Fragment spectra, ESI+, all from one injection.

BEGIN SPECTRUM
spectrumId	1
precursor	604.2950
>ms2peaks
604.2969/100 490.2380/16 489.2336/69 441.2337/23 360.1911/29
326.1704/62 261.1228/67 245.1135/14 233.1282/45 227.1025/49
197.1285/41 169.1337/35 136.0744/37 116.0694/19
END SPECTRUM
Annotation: Likely beta-casochemotide-1, CC(C)C(NC(=O)C1CCCN1C(=O)C(N)Cc1ccc(O)cc1)C(=O)NC(CCC(=O)O)C(=O)N1CCCC1C(=O)O or a close isomer (C29H41N5O9, [M+H]+). Class: Polypeptides. Retention time: 4.0 min.
Candidates for C29H41N5O9 [M+H]+, with the chance of each: beta-casochemotide-1, CC(C)C(NC(=O)C1CCCN1C(=O)C(N)Cc1ccc(O)cc1)C(=O)NC(CCC(=O)O)C(=O)N1CCCC1C(=O)O 0.74 | something else 0.26
Annotated peaks: 116.0694 C5H10NO2+ | 136.0744 C8H10NO+ | 169.1337 C9H17N2O+ | 489.2336 C24H33N4O7+ | 604.2969 C29H42N5O9+ precursor

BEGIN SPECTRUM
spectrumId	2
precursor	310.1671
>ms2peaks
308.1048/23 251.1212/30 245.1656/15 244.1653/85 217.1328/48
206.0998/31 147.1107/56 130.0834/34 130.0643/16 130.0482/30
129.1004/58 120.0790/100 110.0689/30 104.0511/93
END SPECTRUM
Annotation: Small ions: 130.0643 C9H8N+. Formula: undetermined. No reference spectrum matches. Retention time: 4.0 min.

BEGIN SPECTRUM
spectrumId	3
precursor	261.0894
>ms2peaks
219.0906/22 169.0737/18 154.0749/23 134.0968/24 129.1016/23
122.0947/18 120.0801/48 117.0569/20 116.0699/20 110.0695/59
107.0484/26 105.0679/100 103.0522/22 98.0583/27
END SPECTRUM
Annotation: Small ions: 120.0801 C8H10N+, 116.0699 C5H10NO2+. Formula: undetermined. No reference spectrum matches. Retention time: 4.4 min.

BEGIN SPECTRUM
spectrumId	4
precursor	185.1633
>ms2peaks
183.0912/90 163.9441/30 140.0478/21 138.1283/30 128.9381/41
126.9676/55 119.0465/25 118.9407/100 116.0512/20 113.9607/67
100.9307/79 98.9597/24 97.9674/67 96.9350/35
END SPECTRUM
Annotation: Tentative composition C10H21N2O+. A better scan would help confirm this. Some main peaks are unassigned, so the spectrum may be mixed. Retention time: 4.5 min.

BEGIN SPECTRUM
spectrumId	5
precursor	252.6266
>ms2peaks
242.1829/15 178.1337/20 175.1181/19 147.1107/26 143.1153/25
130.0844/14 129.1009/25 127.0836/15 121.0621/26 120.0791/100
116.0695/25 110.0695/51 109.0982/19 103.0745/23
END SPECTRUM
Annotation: Formula: undetermined. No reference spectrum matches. Retention time: 3.9 min.

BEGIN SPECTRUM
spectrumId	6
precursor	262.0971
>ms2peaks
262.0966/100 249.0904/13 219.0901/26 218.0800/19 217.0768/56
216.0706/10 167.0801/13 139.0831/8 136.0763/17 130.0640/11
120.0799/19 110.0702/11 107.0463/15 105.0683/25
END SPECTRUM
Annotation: Ion formula C16H12N3O+; adduct and structure open. A better scan would help confirm this. Retention time: 4.3 min.

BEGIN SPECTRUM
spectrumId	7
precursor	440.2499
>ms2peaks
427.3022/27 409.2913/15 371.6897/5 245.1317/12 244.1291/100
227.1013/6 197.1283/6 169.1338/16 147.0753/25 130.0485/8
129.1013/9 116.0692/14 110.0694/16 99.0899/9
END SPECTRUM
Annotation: Tentative composition C20H34N5O6+. Retention time: 4.5 min.
Candidates for C20H33N5O6 [M+H]+, with the chance of each: CC(C)C(NC(=O)C1CCCN1)C(=O)N1CCCC1C(=O)NC(CCC(N)=O)C(=O)O (in silico) 0.19 | something else 0.81
Annotated peaks: 99.0899 C5H11N2+ | 110.0694 C5H8N3+ | 116.0692 C5H10NO2+ | 129.1013 C6H13N2O+ | 130.0485 C5H8NO3+ | 147.0753 C5H11N2O3+ | 169.1338 C9H17N2O+ | 227.1013 C10H15N2O4+

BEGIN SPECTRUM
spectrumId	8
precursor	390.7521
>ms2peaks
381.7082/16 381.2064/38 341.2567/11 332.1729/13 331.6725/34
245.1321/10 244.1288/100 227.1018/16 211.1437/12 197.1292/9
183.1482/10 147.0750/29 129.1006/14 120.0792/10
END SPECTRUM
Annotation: Formula: undetermined. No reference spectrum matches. Retention time: 4.2 min.

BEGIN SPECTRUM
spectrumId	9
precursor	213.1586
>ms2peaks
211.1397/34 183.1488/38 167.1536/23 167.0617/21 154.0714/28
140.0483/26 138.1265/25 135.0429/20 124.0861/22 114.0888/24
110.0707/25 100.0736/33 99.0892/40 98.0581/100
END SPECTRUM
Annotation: Tentative composition C11H21N2O2+. Retention time: 4.5 min.
Annotated peaks: 98.0581 C5H8NO+ | 99.0892 C5H11N2+ | 100.0736 C5H10NO+ | 114.0888 C6H12NO+ | 138.1265 C9H16N+ | 167.1536 C10H19N2+ | 183.1488 C10H19N2O+

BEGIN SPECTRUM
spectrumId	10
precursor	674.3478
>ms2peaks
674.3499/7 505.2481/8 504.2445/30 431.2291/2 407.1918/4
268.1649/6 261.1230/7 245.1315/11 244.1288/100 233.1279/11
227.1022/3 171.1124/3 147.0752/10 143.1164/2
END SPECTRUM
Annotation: [M+H]+ of C32H47N7O9; a weak lead is CC(N)C(=O)NC(C(=O)N1CCCC1C(=O)NC(Cc1ccc(O)cc1)C(=O)N1CCCC1C(=O)NC(CCC(N)=O)C(=O)O)C(C)C or something close to it. Retention time: 3.9 min.
Candidates for C32H47N7O9 [M+H]+, with the chance of each: CC(N)C(=O)NC(C(=O)N1CCCC1C(=O)NC(Cc1ccc(O)cc1)C(=O)N1CCCC1C(=O)NC(CCC(N)=O)C(=O)O)C(C)C 0.51 | something else 0.49
Annotated peaks: 147.0752 C5H11N2O3+ | 674.3499 C32H48N7O9+ precursor

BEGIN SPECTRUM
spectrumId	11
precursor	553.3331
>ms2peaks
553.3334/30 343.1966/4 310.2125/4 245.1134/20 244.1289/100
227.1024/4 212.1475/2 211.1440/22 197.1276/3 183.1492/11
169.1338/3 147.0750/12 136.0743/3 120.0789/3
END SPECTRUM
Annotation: [M+H]+ of C26H44N6O7; a weak lead is CC(C)CC(N)C(=O)N1CCCC1C(=O)NC(C(=O)N1CCCC1C(=O)NC(CCC(N)=O)C(=O)O)C(C)C or something close to it. Retention time: 4.0 min.
Candidates for C26H44N6O7 [M+H]+, with the chance of each: CC(C)CC(N)C(=O)N1CCCC1C(=O)NC(C(=O)N1CCCC1C(=O)NC(CCC(N)=O)C(=O)O)C(C)C 0.58 | CCC(C)C(N)C(=O)N1CCCC1C(=O)NC(C(=O)N1CCCC1C(=O)NC(CCC(N)=O)C(=O)O)C(C)C (in silico) 0.05 | something else 0.37
Annotated peaks: 147.0750 C5H11N2O3+ | 183.1492 C10H19N2O+ | 553.3334 C26H45N6O7+ precursor

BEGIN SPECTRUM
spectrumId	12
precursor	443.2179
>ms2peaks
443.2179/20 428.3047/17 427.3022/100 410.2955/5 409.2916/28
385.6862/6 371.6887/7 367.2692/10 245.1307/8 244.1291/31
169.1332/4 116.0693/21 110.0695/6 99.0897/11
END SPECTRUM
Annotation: Small ions: 116.0693 C5H10NO2+, 99.0897 C5H11N2+. Formula: undetermined. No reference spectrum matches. Retention time: 4.4 min.

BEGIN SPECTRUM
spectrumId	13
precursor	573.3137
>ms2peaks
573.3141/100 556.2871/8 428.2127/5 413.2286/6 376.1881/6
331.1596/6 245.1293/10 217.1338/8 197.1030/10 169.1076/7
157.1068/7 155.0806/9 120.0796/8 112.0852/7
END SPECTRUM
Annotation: Likely formula C27H40N8O6 ([M+H]+, ion C27H41N8O6+). Class: Polypeptides. A better scan would help confirm this. Retention time: 4.1 min.
Annotated peaks: 112.0852 C5H10N3+ | 120.0796 C8H10N+ | 155.0806 C7H11N2O2+ | 157.1068 C6H13N4O+ | 169.1076 C7H13N4O+ | 217.1338 C13H17N2O+ | 556.2871 C27H38N7O6+ | 573.3141 C27H41N8O6+ precursor

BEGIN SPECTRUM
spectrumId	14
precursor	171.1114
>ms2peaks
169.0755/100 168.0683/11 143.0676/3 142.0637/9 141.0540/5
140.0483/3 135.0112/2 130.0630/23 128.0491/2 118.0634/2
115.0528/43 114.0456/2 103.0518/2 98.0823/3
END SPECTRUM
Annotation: Tentative composition C8H15N2O2+. Some main peaks are unassigned, so the spectrum may be mixed. Retention time: 3.9 min.

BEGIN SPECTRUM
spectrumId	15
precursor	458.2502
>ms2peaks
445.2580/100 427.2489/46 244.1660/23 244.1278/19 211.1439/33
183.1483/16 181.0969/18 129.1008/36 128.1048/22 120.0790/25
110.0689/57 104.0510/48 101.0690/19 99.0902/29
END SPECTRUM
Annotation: Small ions: 101.0690 C4H9N2O+, 99.0902 C5H11N2+. Formula: undetermined. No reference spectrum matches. Retention time: 4.2 min.

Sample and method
Organism or sample type: Xenorhabdus
Mass spectrometer: impact
Preparation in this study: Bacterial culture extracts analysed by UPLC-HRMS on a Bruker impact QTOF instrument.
Project: Xenorhabdus Photorhabdus GoetheUni
Keywords: Xenorhabdus, Photorhabus
